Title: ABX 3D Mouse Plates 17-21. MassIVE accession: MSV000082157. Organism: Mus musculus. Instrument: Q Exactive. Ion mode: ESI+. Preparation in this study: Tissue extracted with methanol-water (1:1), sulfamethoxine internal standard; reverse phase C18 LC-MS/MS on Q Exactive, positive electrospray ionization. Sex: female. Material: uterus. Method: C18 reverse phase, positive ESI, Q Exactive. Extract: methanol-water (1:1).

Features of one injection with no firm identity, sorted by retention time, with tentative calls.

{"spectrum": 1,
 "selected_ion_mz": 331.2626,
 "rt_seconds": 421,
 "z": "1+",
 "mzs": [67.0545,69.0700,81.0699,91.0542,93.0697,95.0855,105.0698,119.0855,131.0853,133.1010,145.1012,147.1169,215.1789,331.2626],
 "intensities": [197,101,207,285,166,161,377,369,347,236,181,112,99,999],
 "label": ["C5H7+","C5H9+","C6H9+","C7H7+","C7H9+","C7H11+","C8H9+","C9H11+","C10H11+","C10H13+","C11H13+","C11H15+","C16H23+","precursor"]}
Interpretation: C22H35O2+; most likely C22H34O2 as [M+H]+. No structure assigned. Likely class: Fatty Acyls.

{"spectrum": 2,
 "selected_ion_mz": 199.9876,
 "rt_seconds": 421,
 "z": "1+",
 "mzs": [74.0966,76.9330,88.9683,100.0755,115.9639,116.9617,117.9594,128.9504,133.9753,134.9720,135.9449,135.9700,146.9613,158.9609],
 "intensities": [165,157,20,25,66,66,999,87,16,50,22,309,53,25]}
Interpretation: Likely inorganic or metal-containing ion.

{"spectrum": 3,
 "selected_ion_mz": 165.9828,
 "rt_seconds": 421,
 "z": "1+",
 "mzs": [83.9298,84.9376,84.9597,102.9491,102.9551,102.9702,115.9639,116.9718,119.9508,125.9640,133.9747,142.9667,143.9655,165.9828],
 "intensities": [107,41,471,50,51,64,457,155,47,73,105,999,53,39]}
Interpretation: Likely inorganic or metal-containing ion.

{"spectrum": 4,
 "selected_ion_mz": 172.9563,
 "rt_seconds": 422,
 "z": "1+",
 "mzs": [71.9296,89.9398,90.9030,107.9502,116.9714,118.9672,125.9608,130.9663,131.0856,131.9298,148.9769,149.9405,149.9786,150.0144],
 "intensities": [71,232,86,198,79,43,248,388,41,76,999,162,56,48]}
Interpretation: Likely inorganic or metal-containing ion.

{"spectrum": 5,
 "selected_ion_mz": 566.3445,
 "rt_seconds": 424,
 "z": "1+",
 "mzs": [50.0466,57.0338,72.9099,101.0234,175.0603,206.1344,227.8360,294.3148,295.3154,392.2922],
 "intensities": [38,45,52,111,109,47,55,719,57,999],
 "label": ["","C3H5O+","","C4H5O3+","C7H11O5+","","","C20H40N+","","C20H43NO4P+"]}
Interpretation: Tentatively the lipid PE 22:1;O (C27H52NO9P, [M+H]+). This scan alone may not settle the call.

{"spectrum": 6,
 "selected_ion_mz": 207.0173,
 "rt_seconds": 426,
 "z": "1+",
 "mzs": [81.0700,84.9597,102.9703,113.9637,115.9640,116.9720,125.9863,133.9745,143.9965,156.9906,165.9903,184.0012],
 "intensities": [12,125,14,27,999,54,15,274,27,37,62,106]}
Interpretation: Likely inorganic or metal-containing ion.

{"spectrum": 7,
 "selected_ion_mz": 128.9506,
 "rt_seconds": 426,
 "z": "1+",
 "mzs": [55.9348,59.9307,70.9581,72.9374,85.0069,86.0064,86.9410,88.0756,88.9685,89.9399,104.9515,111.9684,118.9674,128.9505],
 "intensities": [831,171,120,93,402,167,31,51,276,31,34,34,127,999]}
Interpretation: Likely inorganic or metal-containing ion.

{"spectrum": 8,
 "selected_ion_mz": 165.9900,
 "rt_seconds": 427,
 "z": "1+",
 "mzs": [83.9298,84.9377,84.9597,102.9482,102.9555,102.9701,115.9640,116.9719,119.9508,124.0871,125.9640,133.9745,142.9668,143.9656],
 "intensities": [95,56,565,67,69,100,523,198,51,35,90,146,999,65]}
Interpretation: Likely inorganic or metal-containing ion.
